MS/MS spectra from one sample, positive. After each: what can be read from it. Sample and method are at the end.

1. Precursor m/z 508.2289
1. [371.1604, 100] <C20H23N2O5+>
2. [490.2187, 50] <C24H32N3O8+ (loss of H2O)>
3. [389.1708, 36] <C20H25N2O6+>
4. [508.2290, 28] <C24H34N3O9+ (precursor)>
5. [231.0977, 17] <C9H15N2O5+>
6. [372.1635, 15]
7. [353.1496, 15]
8. [426.2024, 12] <C23H28N3O5+ (loss of CH6O4)>
9. [120.0809, 12] <C8H10N+>
10. [383.1601, 10] <C21H23N2O5+>
11. [381.1809, 10] <C22H25N2O4+>
12. [444.2131, 9] <C23H30N3O6+ (loss of CH2O2 + H2O)>
13. [203.1026, 9] <C8H15N2O4+>
14. [491.2243, 8]
15. [260.1284, 7] <C15H18NO3+>
16. [472.2084, 7] <C24H30N3O7+ (loss of 2 H2O)>
17. [366.1301, 6] <C16H20N3O7+>
18. [281.1134, 6] <C13H17N2O5+>
Which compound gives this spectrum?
Likely formula C24H33N3O9 ([M+H]+, ion C24H34N3O9+). Retention time: 177 s.

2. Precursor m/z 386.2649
1. [114.1278, 100] <C7H16N+>
2. [116.0707, 28] <C5H10NO2+>
3. [100.1121, 10] <C6H14N+>
4. [271.2018, 5] <C14H27N2O3+>
5. [115.1311, 4]
6. [386.2653, 3] <C19H36N3O5+ (precursor)>
7. [130.0864, 3]
8. [243.2068, 2]
9. [158.0813, 1]
Which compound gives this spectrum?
Tentative composition C19H36N3O5+. Retention time: 207 s.

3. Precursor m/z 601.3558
1. [201.1234, 100] <C9H17N2O3+>
2. [401.2397, 88] <C18H33N4O6+>
3. [537.2322, 65]
4. [601.3590, 33] <C27H49N6O9+ (precursor)>
5. [301.1161, 17]
6. [166.0864, 14] <C9H12NO2+>
7. [538.2353, 14]
8. [283.1288, 13]
9. [183.1129, 13] <C9H15N2O2+>
10. [402.2432, 11]
11. [165.1023, 9] <C9H13N2O+>
12. [154.0864, 7] <C8H12NO2+>
13. [100.0394, 6] <C4H6NO2+>
14. [301.1394, 5]
15. [383.2293, 4]
16. [440.1792, 4]
17. [202.1272, 4]
18. [319.2344, 3]
Which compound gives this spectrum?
Likely deferrioxamine E, O=C1CCC(O)=NCCCCCN(O)C(=O)CCC(O)=NCCCCCN(O)C(=O)CCC(O)=NCCCCCN1O (C27H48N6O9, [M+H]+). Class: Macrolactams. Retention time: 181 s.
Structure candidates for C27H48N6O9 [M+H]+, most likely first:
  deferrioxamine E, O=C1CCC(O)=NCCCCCN(O)C(=O)CCC(O)=NCCCCCN(O)C(=O)CCC(O)=NCCCCCN1O (0.74)
  other (0.26)

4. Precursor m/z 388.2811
1. [114.1278, 100] <C7H16N+>
2. [100.1121, 17] <C6H14N+>
3. [118.0862, 11] <C5H12NO2+>
4. [388.2807, 11] <C19H38N3O5+ (precursor)>
5. [130.0863, 8] <C6H12NO2+>
6. [115.1311, 6]
7. [158.0812, 4] <C7H12NO3+>
8. [271.2016, 4] <C14H27N2O3+>
9. [243.2068, 3]
10. [132.1019, 3]
11. [289.2122, 3]
12. [217.1548, 3]
13. [147.0763, 1]
14. [257.1860, 1]
Which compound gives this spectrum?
Likely formula C19H37N3O5 ([M+H]+, ion C19H38N3O5+). Retention time: 214 s.

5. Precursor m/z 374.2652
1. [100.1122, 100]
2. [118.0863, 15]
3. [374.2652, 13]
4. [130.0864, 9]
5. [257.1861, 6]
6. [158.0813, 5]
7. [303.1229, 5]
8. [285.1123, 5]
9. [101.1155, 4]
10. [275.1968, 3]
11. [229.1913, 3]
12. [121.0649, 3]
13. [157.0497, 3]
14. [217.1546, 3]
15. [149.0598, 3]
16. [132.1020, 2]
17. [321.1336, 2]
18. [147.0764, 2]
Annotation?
Low-mass fragments fit 158.0813 C7H12NO3+, 130.0864 C6H12NO2+, 118.0863 C5H12NO2+, 100.1122 C6H14N+. Ranked ion formulas (unconfirmed): C18H36N3O5+ 0.23. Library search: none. Retention time: 189 s.

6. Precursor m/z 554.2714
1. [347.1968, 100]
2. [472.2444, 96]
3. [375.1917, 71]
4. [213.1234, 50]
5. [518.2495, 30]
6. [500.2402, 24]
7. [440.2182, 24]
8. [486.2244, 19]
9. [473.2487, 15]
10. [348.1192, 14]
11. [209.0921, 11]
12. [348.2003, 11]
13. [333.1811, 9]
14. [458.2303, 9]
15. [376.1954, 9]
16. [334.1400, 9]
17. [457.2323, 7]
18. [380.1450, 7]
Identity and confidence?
Neutral losses: 2 H2O to 518.2495, 3 H2O to 500.2402. Ranked ion formulas (unconfirmed): C26H40N3O10+ 0.34. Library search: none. Retention time: 194 s.

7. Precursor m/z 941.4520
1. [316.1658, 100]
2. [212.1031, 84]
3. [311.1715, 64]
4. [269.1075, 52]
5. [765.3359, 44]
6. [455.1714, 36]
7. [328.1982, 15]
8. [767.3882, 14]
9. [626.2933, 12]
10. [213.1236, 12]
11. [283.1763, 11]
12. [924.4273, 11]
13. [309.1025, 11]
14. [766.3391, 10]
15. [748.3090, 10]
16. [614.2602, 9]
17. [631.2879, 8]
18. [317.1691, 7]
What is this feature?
Neutral losses: NH3 to 924.4273. No formula scored well. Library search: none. Retention time: 212 s.

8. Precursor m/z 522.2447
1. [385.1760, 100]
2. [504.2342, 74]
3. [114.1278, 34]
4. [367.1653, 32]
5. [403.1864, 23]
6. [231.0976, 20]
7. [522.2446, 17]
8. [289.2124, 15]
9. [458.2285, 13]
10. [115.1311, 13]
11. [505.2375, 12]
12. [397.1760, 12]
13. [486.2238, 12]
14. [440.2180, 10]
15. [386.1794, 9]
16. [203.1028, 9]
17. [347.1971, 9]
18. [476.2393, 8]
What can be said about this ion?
Neutral losses: H2O to 504.2342, 2 H2O to 486.2238, CH2O2 + H2O to 458.2285. Low-mass fragments fit 114.1278 C7H16N+. Ranked ion formulas (unconfirmed): C26H40N3O4S2+ 0.11. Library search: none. Retention time: 199 s.

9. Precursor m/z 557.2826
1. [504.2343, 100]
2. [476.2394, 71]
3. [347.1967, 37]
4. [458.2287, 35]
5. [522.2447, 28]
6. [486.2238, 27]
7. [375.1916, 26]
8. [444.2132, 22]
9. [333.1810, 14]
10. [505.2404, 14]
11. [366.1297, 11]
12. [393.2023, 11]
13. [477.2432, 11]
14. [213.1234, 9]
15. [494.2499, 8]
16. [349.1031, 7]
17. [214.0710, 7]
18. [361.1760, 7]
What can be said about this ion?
Neutral losses: H2O + NH3 to 522.2447. Ranked ion formulas (unconfirmed): C28H42N2NaO8+ 0.13. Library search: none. Retention time: 179 s.

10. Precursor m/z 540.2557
1. [476.2396, 100] <C24H34N3O7+ (loss of CH2O2 + H2O)>
2. [444.2131, 58] <C23H30N3O6+ (loss of C2H8O4)>
3. [347.1967, 57] <C19H27N2O4+>
4. [504.2346, 46] <C25H34N3O8+ (loss of 2 H2O)>
5. [458.2289, 42] <C24H32N3O6+ (loss of CH6O4)>
6. [120.0809, 41] <C8H10N+>
7. [333.1810, 35] <C18H25N2O4+>
8. [393.2021, 27] <C20H29N2O6+>
9. [522.2453, 26] <C25H36N3O9+ (loss of H2O)>
10. [375.1915, 24] <C20H27N2O5+>
11. [267.1707, 16] <C14H23N2O3+>
12. [426.2025, 15] <C23H28N3O5+>
13. [213.1236, 14] <C10H17N2O3+>
14. [365.2069, 14] <C19H29N2O5+>
15. [486.2243, 14] <C25H32N3O7+ (loss of 3 H2O)>
16. [477.2433, 14]
17. [361.1763, 13] <C19H25N2O5+>
18. [186.0763, 13] <C8H12NO4+>
Which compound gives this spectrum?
Tentative composition C25H38N3O10+. Retention time: 182 s.

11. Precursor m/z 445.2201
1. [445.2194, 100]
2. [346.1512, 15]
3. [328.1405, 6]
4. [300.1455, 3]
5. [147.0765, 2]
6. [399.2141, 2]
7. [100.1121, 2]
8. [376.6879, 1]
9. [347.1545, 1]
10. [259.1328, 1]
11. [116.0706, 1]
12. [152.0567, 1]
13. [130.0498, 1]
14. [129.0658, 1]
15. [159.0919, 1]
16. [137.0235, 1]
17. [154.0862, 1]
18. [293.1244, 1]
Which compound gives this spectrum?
Neutral losses: CH2O2 to 399.2141. Low-mass fragments fit 159.0919 C10H11N2+, 147.0765 C5H11N2O3+, 130.0498 C5H8NO3+, 129.0658 C5H9N2O2+, 116.0706 C5H10NO2+, 100.1121 C6H14N+. Ranked ion formulas (unconfirmed): C21H29N6O5+ 0.45. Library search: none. Retention time: 196 s.

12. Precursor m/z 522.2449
1. [213.1235, 100] <C10H17N2O3+>
2. [120.0809, 72] <C8H10N+>
3. [245.1497, 53] <C11H21N2O4+>
4. [385.1762, 45] <C21H25N2O5+>
5. [504.2347, 35] <C25H34N3O8+ (loss of H2O)>
6. [210.1125, 25] <C11H16NO3+>
7. [403.1864, 21] <C21H27N2O6+>
8. [228.1233, 21] <C11H18NO4+>
9. [227.1392, 19] <C11H19N2O3+>
10. [214.1271, 19]
11. [476.2398, 17] <C24H34N3O7+ (loss of CH2O2)>
12. [458.2292, 13] <C24H32N3O6+ (loss of CH2O2 + H2O)>
13. [333.1804, 12] <C18H25N2O4+>
14. [347.1969, 10] <C19H27N2O4+>
15. [246.1534, 9]
16. [116.0706, 8] <C5H10NO2+>
17. [249.1600, 8] <C14H21N2O2+>
18. [522.2452, 8] <C25H36N3O9+ (precursor)>
Annotation?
Likely formula C25H35N3O9 ([M+H]+, ion C25H36N3O9+). A better scan would help confirm this. Retention time: 192 s.

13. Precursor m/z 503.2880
1. [213.1234, 100] <C10H17N2O3+>
2. [120.0808, 15] <C8H10N+>
3. [226.1074, 12] <C11H16NO4+>
4. [116.0706, 8] <C5H10NO2+>
5. [214.1270, 6]
6. [227.1109, 3]
7. [273.1599, 2]
8. [503.2849, 2] <C26H39N4O6+ (precursor)>
9. [388.2231, 1]
10. [150.0914, 1]
11. [229.0973, 1]
What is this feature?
[M+H]+ of C26H38N4O6; a weak lead is Probestin, CC(C)CC(NC(=O)C(O)C(N)Cc1ccccc1)C(=O)N1CCCC1C(=O)N1CCCC1C(=O)O or something close to it. Retention time: 204 s.
Structure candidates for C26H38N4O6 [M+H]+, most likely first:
  Probestin, CC(C)CC(NC(=O)C(O)C(N)Cc1ccccc1)C(=O)N1CCCC1C(=O)N1CCCC1C(=O)O (0.39)
  CCC(C)C(NC(=O)C(O)C(N)Cc1ccccc1)C(=O)N1CCCC1C(=O)N1CCCC1C(=O)O (in silico) (0.04)
  other (0.57)

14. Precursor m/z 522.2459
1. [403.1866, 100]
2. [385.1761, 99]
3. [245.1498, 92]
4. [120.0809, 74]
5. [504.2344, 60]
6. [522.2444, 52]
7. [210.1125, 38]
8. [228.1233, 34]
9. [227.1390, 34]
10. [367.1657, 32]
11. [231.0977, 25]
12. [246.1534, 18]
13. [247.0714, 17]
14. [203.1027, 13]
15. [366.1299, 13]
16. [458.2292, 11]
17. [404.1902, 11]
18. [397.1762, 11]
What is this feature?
Tentative composition C28H33N4O6+. The selected precursor is its M+1 isotope peak. Retention time: 207 s.

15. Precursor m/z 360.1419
1. [360.1419, 100] <C17H23NNaO6+ (precursor)>
2. [260.0894, 39] <C12H15NNaO4+>
3. [343.1150, 20] <C17H20NaO6+ (loss of NH3)>
4. [220.0428, 19]
5. [261.0930, 11]
6. [141.0183, 8] <C6H5O4+>
7. [316.1520, 8] <C16H23NNaO4+ (loss of CO2)>
8. [147.0765, 4]
9. [130.0499, 3] <C5H8NO3+>
10. [297.0869, 3]
11. [170.0600, 2] <C11H8NO+>
12. [298.0534, 2]
13. [327.0976, 2]
14. [221.0463, 2]
15. [344.1178, 1]
16. [179.1432, 1]
17. [242.0788, 1]
18. [161.1326, 1]
Identity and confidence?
Likely formula C17H23NO6 ([M+Na]+, ion C17H23NNaO6+). Retention time: 201 s.

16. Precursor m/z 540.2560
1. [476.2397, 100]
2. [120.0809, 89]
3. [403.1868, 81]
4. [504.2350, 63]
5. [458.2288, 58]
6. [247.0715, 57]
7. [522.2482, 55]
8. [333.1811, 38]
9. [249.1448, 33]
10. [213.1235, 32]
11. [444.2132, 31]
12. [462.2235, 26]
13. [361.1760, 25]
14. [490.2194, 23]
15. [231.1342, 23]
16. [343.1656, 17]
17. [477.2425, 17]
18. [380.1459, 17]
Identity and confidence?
Neutral losses: 2 H2O to 504.2350, CH2O2 + H2O to 476.2397. Ranked ion formulas (unconfirmed): C25H38N3O10+ 0.56; C26H42N3O5S2+ 0.31. Top candidate: [M+H]+ of C25H37N3O10. If C25H38N3O10+: assigned ions: 504.2350 C25H34N3O8+, 490.2194 C24H32N3O8+, 476.2397 C24H34N3O7+, 462.2235 C23H32N3O7+, 458.2288 C24H32N3O6+, 444.2132 C23H30N3O6+, 403.1868 C21H27N2O6+, 380.1459 C17H22N3O7+, 361.1760 C19H25N2O5+, 343.1656 C19H23N2O4+, 333.1811 C18H25N2O4+, 249.1448 C10H21N2O5+, 247.0715 C12H11N2O4+, 231.1342 C10H19N2O4+, 213.1235 C10H17N2O3+, 120.0809 C8H10N+. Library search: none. Retention time: 192 s.

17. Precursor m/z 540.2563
1. [347.1967, 100] <C19H27N2O4+>
2. [476.2393, 86] <C24H34N3O7+ (loss of CH2O2 + H2O)>
3. [504.2342, 72] <C25H34N3O8+ (loss of 2 H2O)>
4. [458.2286, 62] <C24H32N3O6+ (loss of CH6O4)>
5. [375.1916, 50] <C20H27N2O5+>
6. [281.1472, 27]
7. [486.2237, 25] <C25H32N3O7+ (loss of 3 H2O)>
8. [333.1809, 23] <C18H25N2O4+>
9. [444.2133, 21] <C23H30N3O6+ (loss of C2H8O4)>
10. [426.2026, 16] <C23H28N3O5+>
11. [366.1297, 16] <C16H20N3O7+>
12. [186.0761, 15] <C8H12NO4+>
13. [477.2428, 12]
14. [393.2018, 12] <C20H29N2O6+>
15. [348.2000, 12]
16. [522.2452, 11] <C25H36N3O9+ (loss of H2O)>
17. [505.2390, 11]
18. [349.1031, 11] <C16H17N2O7+>
Best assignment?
Tentative composition C25H38N3O10+. Retention time: 177 s.

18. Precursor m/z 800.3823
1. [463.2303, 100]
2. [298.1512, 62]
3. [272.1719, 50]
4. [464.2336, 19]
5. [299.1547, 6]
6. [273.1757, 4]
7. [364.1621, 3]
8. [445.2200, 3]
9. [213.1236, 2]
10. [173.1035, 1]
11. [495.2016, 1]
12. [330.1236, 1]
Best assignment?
Tentative composition C36H55N7NaO12+. This ion alone may not settle the call. Retention time: 206 s.

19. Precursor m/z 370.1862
1. [140.0706, 100] <C7H10NO2+>
2. [112.0757, 41] <C6H10NO+>
3. [121.0648, 28] <C8H9O+>
4. [167.0704, 27] <C9H11O3+>
5. [299.1280, 24] <C18H19O4+ (loss of H9NO3)>
6. [195.0653, 23] <C10H11O4+>
7. [107.0492, 22] <C7H7O+>
8. [212.0918, 21] <C10H14NO4+>
9. [211.1442, 19]
10. [285.1122, 18] <C17H17O4+ (loss of CH11NO3)>
11. [169.0860, 18] <C9H13O3+>
12. [267.1016, 17] <C17H15O3+>
13. [171.0652, 16] <C8H11O4+>
14. [317.1384, 16] <C18H21O5+ (loss of 2 H2O + NH3)>
15. [139.0754, 16] <C8H11O2+>
16. [227.1755, 15]
17. [225.0911, 15] <C15H13O2+>
18. [149.0598, 14] <C9H9O2+>
Annotation?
Tentative composition C18H28NO7+. Retention time: 195 s.

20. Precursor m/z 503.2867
1. [213.1234, 100] <C10H17N2O3+>
2. [226.1075, 53] <C11H16NO4+>
3. [120.0808, 22] <C8H10N+>
4. [227.1109, 13]
5. [116.0707, 8] <C5H10NO2+>
6. [214.1270, 6]
7. [121.0841, 2]
8. [273.1599, 2]
9. [208.0970, 2]
10. [150.0915, 2]
11. [385.1759, 2]
12. [388.2229, 1]
13. [503.2877, 1] <C26H39N4O6+ (precursor)>
14. [239.1389, 1]
15. [291.1704, 1]
16. [160.0759, 1]
What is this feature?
[M+H]+ of C26H38N4O6; a weak lead is Probestin, CC(C)CC(NC(=O)C(O)C(N)Cc1ccccc1)C(=O)N1CCCC1C(=O)N1CCCC1C(=O)O or something close to it. Class: Peptidomimetics. Retention time: 198 s.
Structure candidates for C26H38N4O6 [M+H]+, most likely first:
  Probestin, CC(C)CC(NC(=O)C(O)C(N)Cc1ccccc1)C(=O)N1CCCC1C(=O)N1CCCC1C(=O)O (0.39)
  CCC(C)C(NC(=O)C(O)C(N)Cc1ccccc1)C(=O)N1CCCC1C(=O)N1CCCC1C(=O)O (in silico) (0.04)
  other (0.57)

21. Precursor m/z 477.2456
1. [312.1668, 100] <C13H22N5O4+>
2. [286.1875, 29] <C12H24N5O3+>
3. [477.2459, 22] <C22H33N6O6+ (precursor)>
4. [313.1703, 8]
5. [112.0870, 6] <C5H10N3+>
6. [378.1774, 3]
7. [213.0983, 2]
8. [287.1906, 2]
9. [187.1189, 2]
10. [266.1616, 1]
Best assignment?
Likely formula C22H32N6O6 ([M+H]+, ion C22H33N6O6+). Retention time: 208 s.

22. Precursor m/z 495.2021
1. [330.1232, 100]
2. [304.1439, 73]
3. [495.2023, 19] <C21H31N6O6S+ (precursor)>
4. [173.1034, 6] <C6H13N4O2+>
5. [331.1263, 6]
6. [364.1617, 4] <C16H22N5O5+>
7. [305.1472, 4]
8. [127.0978, 3]
9. [199.0826, 3]
10. [477.1918, 2]
11. [282.1197, 2]
12. [284.1178, 1]
Annotation?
Likely formula C21H30N6O6S ([M+H]+, ion C21H31N6O6S+). Class: Carboxylic acids and derivatives. Retention time: 205 s.

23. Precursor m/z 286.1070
1. [136.0757, 100] <C8H10NO+>
2. [151.0390, 76] <C8H7O3+>
3. [122.0600, 18] <C7H8NO+>
4. [123.0440, 11] <C7H7O2+>
5. [137.0789, 4]
6. [240.1019, 4]
7. [152.0423, 3]
8. [245.1148, 2]
9. [146.0600, 2]
10. [168.0655, 1]
What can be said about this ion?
[M+H]+ of C16H15NO4; best candidate, uncertain: 2-(4-hydroxyphenyl)-2-[(2-phenylacetyl)amino]acetic acid, O=C(Cc1ccccc1)NC(C(=O)O)c1ccc(O)cc1. Class: Carboxylic acids and derivatives. Retention time: 204 s.
Structure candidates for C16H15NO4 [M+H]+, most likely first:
  2-(4-hydroxyphenyl)-2-[(2-phenylacetyl)amino]acetic acid, O=C(Cc1ccccc1)NC(C(=O)O)c1ccc(O)cc1 (0.55)
  other (0.45)

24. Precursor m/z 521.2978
1. [245.1498, 100] <C11H21N2O4+>
2. [120.0809, 69] <C8H10N+>
3. [210.1126, 43] <C11H16NO3+>
4. [227.1392, 42] <C11H19N2O3+>
5. [385.1761, 39]
6. [228.1233, 35] <C11H18NO4+>
7. [504.2346, 29]
8. [403.1867, 29] <C21H27N2O6+>
9. [521.2977, 22] <C26H41N4O7+ (precursor)>
10. [503.2865, 11] <C26H39N4O6+ (loss of H2O)>
11. [367.1658, 10]
12. [249.1598, 9] <C14H21N2O2+>
13. [231.0979, 8] <C9H15N2O5+>
14. [246.1532, 7]
15. [347.1969, 7] <C19H27N2O4+>
16. [130.0863, 7] <C6H12NO2+>
17. [458.2296, 6] <C24H32N3O6+ (loss of C2H9NO)>
18. [384.2131, 6] <C18H30N3O6+>
What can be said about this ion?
Likely formula C26H40N4O7 ([M+H]+, ion C26H41N4O7+). Retention time: 214 s.

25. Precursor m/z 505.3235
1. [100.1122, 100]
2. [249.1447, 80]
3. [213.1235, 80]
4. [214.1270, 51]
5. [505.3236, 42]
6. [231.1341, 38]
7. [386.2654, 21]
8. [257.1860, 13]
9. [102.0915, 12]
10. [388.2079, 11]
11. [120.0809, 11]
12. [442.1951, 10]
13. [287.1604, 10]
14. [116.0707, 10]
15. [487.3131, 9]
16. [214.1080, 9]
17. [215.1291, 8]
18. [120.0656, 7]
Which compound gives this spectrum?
Low-mass fragments fit 120.0809 C8H10N+, 120.0656 C4H10NO3+, 116.0707 C5H10NO2+, 102.0915 C5H12NO+, 100.1122 C6H14N+. No formula scored well. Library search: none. Retention time: 177 s.

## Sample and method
Organism or sample type: Streptomyces sp.
Acquired on: Q Exactive
Preparation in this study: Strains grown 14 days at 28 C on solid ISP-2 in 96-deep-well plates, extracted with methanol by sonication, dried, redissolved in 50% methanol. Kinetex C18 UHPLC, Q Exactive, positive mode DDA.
Medium: ISP-2 agar
Material: culture extract
Time: 14 days
Extract: methanol
Method: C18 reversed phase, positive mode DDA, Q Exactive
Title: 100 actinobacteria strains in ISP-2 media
